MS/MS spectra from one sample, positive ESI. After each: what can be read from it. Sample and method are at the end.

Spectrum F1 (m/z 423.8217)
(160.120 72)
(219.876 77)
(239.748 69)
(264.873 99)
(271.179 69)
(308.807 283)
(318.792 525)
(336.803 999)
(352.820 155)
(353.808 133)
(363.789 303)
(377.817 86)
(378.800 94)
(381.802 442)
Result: Likely inorganic or metal-containing ion. (p = 0.80). Retention 12.2 min.

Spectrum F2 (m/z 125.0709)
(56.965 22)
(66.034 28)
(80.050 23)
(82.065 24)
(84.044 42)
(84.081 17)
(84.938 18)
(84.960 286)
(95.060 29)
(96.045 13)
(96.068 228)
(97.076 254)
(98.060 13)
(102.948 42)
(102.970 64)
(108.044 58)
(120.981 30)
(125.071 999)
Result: Likely formula C6H8N2O ([M+H]+, ion C6H9N2O+). (p = 0.78). Retention 12.3 min.
Peak formulas, by exact mass: 66.034 C4H4N+ (loss of C2H5NO) | 80.050 C5H6N+ (loss of CH3NO) | 82.065 C5H8N+ (loss of HNCO) | 84.044 C4H6NO+ (loss of C2H3N) | 95.060 C5H7N2+ (loss of CH2O) | 96.045 C5H6NO+ (loss of CH3N) | 97.076 C5H9N2+ (loss of CO) | 98.060 C5H8NO+ (loss of HCN) | 108.044 C6H6NO+ (loss of NH3) | 125.071 precursor

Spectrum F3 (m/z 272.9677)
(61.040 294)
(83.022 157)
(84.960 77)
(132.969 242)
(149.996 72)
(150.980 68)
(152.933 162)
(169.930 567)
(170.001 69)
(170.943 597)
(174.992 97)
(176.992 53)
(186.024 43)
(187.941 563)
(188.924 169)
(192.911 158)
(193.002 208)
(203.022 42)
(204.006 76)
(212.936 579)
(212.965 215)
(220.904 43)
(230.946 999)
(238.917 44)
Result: Likely inorganic or metal-containing ion. (p = 0.80). Retention 12.4 min.

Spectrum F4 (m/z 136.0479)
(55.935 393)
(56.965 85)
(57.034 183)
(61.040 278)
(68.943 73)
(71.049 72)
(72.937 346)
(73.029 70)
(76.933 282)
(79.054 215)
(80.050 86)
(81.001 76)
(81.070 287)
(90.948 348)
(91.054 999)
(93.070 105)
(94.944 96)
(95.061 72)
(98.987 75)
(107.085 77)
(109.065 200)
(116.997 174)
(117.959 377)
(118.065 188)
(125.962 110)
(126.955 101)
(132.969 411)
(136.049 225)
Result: The ion is C4H7N3NaO+. This ion alone may not settle the call. Much of the strong signal is not assigned to this ion. Retention 12.5 min.

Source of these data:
Sample origin: Homo sapiens
Instrument: Q Exactive
Sample: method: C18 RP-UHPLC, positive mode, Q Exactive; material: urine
Study: IIN - Seed Urine Data
MassIVE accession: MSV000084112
